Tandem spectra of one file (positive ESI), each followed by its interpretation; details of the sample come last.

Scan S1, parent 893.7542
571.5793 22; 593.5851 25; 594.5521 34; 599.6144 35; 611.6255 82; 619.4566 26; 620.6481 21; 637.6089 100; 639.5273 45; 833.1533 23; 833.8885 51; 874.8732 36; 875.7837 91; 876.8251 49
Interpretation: Composition C53H101N2O8+; not identified further. This ion alone may not settle the call. RT 1550 s.

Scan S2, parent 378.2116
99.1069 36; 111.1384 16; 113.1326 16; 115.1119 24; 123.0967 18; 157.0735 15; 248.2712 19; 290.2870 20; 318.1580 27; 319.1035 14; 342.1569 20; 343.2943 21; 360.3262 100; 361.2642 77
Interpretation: By mass alone: 115.1119 C7H15O+, 113.1326 C8H17+. No formula scored well. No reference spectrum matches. RT 1555 s.

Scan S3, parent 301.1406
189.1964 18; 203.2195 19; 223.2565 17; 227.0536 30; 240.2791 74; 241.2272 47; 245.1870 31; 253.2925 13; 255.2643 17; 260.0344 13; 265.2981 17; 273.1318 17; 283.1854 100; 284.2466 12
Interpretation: Best ion formula, uncertain: C16H22NaO4+. Some main peaks are unassigned, so the spectrum may be mixed. RT 1557 s.

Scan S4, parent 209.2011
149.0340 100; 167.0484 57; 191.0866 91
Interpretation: Likely siloxane background ion. A better scan would help confirm this. Estimated probability 0.89. RT 1559 s.

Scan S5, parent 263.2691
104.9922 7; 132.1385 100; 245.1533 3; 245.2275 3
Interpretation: Best ion formula, uncertain: C14H35N2O2+. Estimated probability 0.74. RT 1566 s.
Annotated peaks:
132.1385 = C7H18NO+

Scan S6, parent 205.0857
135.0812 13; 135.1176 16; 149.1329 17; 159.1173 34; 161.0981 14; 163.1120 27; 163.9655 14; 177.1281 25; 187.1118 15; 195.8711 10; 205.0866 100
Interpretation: Best ion formula, uncertain: C12H13O3+. A better scan would help confirm this. RT 1568 s.

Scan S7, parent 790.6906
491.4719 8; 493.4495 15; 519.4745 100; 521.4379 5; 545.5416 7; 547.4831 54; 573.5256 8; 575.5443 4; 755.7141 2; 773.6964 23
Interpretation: Best ion formula, uncertain: C49H92NO6+. RT 1571 s.

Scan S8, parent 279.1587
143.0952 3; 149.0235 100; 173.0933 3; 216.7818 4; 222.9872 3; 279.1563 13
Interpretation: C16H23O4+; most likely C16H22O4 as [M+H]+. No structure assigned. Likely class: Benzene and substituted derivatives. Estimated probability 0.77. RT 1578 s.
Structure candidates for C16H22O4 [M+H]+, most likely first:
Dibutyl phthalate, CCCCOC(=O)c1ccccc1C(=O)OCCCC: 28%
Diisobutyl phthalate, CC(C)COC(=O)c1ccccc1C(=O)OCC(C)C: 8%
Octyl hydrogen phthalate, CCCCCCCCOC(=O)c1ccccc1C(=O)O: 7%
none of these: 57%
Annotated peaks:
149.0235 = C8H5O3+
279.1563 = precursor

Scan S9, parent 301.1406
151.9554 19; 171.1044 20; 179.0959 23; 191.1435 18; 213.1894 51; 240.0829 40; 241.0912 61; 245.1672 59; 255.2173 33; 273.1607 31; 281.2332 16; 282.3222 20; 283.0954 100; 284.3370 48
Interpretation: Best ion formula, uncertain: C16H22NaO4+. A better scan would help confirm this. Some main peaks are unassigned, so the spectrum may be mixed. RT 1579 s.

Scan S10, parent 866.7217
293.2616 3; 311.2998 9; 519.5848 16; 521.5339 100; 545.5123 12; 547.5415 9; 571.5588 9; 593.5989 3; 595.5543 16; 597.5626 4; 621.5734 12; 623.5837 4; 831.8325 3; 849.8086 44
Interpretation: Best ion formula, uncertain: C55H96NO6+. A better scan would help confirm this. RT 1581 s.

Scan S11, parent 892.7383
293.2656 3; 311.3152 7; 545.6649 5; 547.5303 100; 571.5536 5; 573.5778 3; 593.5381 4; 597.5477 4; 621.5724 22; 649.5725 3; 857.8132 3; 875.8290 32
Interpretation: Composition C57H98NO6+; not identified further. A better scan would help confirm this. RT 1583 s.

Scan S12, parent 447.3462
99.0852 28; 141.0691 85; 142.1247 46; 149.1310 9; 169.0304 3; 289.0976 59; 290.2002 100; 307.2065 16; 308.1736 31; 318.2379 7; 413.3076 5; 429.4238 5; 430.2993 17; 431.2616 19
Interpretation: Best ion formula, uncertain: C28H47O4+. A better scan would help confirm this. Some main peaks are unassigned, so the spectrum may be mixed. RT 1589 s.

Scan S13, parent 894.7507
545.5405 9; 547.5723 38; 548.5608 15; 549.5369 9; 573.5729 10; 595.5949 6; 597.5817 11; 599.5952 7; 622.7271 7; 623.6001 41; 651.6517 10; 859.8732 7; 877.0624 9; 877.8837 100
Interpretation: Best ion formula, uncertain: C57H100NO6+. A better scan would help confirm this. RT 1597 s.

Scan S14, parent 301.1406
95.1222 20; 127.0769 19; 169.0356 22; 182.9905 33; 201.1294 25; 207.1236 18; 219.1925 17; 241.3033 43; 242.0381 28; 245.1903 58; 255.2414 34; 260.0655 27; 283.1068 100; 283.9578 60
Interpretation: Composition C16H22NaO4+; not identified further. This ion alone may not settle the call. RT 1600 s.

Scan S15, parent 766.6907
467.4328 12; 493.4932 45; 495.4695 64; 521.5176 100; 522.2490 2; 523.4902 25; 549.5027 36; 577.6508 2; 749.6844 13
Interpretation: Best ion formula, uncertain: C47H92NO6+. A better scan would help confirm this. RT 1603 s.

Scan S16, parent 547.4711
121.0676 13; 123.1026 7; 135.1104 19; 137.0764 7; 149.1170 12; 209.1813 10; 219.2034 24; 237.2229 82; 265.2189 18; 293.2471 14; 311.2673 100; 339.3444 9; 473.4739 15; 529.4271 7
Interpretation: Best ion formula, uncertain: C35H63O4+. A better scan would help confirm this. RT 1603 s.

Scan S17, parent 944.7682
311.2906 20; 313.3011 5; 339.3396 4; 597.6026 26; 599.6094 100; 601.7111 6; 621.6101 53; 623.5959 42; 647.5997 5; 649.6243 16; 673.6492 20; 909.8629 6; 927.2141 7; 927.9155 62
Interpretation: Best ion formula, uncertain: C61H102NO6+. RT 1609 s.

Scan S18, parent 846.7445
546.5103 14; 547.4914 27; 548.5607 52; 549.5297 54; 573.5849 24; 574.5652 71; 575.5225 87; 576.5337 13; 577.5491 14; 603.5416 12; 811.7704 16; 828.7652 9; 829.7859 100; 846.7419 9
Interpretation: Best ion formula, uncertain: C53H98NO6+. The selected precursor is its M+2 isotope peak. RT 1611 s.

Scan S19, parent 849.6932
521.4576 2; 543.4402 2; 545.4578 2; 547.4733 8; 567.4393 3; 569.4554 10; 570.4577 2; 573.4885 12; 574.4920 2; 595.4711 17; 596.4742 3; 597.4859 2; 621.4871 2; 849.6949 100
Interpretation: Best ion formula, uncertain: C53H94NaO6+. RT 1616 s.
Annotated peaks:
521.4576 = C33H61O4+
545.4578 = C35H61O4+
547.4733 = C35H63O4+
567.4393 = C35H60NaO4+
573.4885 = C37H65O4+
597.4859 = C37H66NaO4+
621.4871 = C39H66NaO4+
849.6949 = precursor

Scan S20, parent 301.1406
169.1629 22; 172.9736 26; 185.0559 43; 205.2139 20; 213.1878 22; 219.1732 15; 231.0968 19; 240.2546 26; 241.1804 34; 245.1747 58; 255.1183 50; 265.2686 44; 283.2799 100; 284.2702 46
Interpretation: Composition C16H22NaO4+; not identified further. This ion alone may not settle the call. Some main peaks are unassigned, so the spectrum may be mixed. RT 1624 s.

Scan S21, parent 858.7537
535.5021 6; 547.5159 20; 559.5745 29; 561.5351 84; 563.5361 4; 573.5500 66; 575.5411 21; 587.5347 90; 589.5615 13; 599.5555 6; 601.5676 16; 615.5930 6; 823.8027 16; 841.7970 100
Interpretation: Best ion formula, uncertain: C54H100NO6+. RT 1626 s.

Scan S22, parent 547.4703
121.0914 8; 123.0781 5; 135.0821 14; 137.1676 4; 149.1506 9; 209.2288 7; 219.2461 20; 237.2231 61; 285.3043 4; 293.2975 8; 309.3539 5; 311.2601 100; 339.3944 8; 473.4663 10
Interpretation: Best ion formula, uncertain: C35H63O4+. A better scan would help confirm this. RT 1637 s.

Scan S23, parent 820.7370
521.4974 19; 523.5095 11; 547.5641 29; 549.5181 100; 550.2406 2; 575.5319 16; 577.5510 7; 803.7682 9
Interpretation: Composition C51H98NO6+; not identified further. A better scan would help confirm this. Some main peaks are unassigned, so the spectrum may be mixed. RT 1641 s.

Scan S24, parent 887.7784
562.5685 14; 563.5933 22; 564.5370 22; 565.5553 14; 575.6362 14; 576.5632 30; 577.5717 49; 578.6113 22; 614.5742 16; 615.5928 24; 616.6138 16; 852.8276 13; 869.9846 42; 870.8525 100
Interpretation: Best ion formula, uncertain: C55H103N2O6+. This ion alone may not settle the call. Estimated probability 0.86. RT 1641 s.
Annotated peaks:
564.5370 = C36H70NO3+
565.5553 = C37H73O3+
576.5632 = C42H72+•
577.5717 = C42H73+
614.5742 = C37H76NO5+
615.5928 = C38H79O5+

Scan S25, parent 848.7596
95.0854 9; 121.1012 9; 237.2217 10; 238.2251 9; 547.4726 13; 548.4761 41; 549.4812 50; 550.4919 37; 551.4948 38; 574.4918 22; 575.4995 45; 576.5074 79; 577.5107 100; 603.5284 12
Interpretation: Best ion formula, uncertain: C53H100NO6+. The selected precursor is its M+2 isotope peak. RT 1642 s.

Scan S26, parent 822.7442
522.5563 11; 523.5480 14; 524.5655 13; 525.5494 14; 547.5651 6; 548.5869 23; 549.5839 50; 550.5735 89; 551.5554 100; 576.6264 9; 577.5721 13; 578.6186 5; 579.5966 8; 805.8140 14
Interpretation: Best ion formula, uncertain: C51H98NO6+. The selected precursor is its M+2 isotope peak. RT 1646 s.

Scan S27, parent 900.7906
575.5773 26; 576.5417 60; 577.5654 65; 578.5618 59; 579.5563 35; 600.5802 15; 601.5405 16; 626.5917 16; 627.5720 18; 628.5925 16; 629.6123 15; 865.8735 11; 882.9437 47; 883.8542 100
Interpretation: Best ion formula, uncertain: C57H104NO6+. The selected precursor is its M+2 isotope peak. RT 1660 s.

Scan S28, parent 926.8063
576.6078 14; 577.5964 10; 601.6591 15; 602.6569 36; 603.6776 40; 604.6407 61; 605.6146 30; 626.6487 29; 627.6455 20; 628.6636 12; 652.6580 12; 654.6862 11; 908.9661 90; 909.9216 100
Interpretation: Best ion formula, uncertain: C59H106NO6+. The selected precursor is its M+2 isotope peak. RT 1662 s.

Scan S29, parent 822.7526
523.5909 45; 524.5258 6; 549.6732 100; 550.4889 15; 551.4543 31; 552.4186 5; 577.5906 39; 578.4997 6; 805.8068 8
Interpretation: Best ion formula, uncertain: C51H100NO6+. RT 1662 s.

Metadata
Source: Homo sapiens
Instrument: LTQ Orbitrap Velos
Preparation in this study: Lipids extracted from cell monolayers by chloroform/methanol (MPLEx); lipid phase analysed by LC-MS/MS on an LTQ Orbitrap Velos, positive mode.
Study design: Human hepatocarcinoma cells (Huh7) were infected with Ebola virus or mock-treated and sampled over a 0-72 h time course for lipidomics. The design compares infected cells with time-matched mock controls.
Material: hepatocarcinoma cell line cells
Method: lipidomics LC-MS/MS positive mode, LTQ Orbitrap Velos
Extract: chloroform/methanol lipid phase (MPLEx)
Treatment: mock infection (no virus)
Time: 8 h
Data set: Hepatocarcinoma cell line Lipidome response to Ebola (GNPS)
